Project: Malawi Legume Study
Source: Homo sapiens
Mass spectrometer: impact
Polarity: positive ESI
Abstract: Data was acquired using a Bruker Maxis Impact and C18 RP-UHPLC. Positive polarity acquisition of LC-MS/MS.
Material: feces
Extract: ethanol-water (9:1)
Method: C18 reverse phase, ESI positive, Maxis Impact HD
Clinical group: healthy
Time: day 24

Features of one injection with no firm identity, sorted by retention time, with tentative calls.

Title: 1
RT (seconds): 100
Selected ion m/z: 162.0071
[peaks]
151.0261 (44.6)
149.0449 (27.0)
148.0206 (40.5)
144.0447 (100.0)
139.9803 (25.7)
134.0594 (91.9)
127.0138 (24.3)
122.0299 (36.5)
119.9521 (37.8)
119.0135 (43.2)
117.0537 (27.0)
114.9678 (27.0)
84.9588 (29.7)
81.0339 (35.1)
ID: No annotation.

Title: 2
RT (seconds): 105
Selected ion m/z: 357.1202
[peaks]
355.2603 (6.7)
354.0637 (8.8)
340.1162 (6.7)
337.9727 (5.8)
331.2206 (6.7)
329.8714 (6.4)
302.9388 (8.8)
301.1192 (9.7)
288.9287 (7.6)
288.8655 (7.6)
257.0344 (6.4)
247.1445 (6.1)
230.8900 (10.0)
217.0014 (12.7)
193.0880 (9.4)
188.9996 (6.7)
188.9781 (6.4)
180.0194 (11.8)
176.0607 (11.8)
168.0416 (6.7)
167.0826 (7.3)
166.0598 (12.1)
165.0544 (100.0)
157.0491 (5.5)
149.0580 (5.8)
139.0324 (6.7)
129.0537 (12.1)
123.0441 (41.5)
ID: C16H21O9+; most likely C16H20O9 as [M+H]+. No structure assigned. This scan alone may not settle the call.
Peak assignments: 123.0441 = C7H7O2+ | 129.0537 = C6H9O3+ | 157.0491 = C7H9O4+ | 165.0544 = C9H9O3+
Structure candidates for C16H20O9 [M+H]+, most likely first: O=C(CCc1ccc(O)c(O)c1)OC1CC(O)(C(=O)O)CC(O)C1O: 15% | none of these: 85%

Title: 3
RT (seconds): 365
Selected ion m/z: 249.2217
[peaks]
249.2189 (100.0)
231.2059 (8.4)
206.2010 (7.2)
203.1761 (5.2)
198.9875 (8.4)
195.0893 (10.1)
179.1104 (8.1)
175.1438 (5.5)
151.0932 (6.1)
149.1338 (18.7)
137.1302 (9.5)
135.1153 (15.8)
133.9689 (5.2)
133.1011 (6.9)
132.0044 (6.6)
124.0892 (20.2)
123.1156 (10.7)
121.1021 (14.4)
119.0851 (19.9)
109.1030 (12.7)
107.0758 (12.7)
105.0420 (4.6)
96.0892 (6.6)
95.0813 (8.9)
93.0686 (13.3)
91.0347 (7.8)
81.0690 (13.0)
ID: Small ions: 133.1011 C10H13+, 119.0851 C9H11+, 81.0690 C6H9+.

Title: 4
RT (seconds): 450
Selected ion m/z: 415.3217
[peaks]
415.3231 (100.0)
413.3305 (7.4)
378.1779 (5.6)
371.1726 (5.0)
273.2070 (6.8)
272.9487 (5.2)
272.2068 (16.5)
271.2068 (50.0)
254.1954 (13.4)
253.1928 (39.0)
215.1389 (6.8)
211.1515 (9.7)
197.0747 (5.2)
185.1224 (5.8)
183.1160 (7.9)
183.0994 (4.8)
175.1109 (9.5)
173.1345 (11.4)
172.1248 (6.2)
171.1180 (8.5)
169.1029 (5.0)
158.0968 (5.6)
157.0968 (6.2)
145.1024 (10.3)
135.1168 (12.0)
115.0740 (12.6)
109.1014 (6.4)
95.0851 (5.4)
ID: Composition C27H43O3+; not identified further.
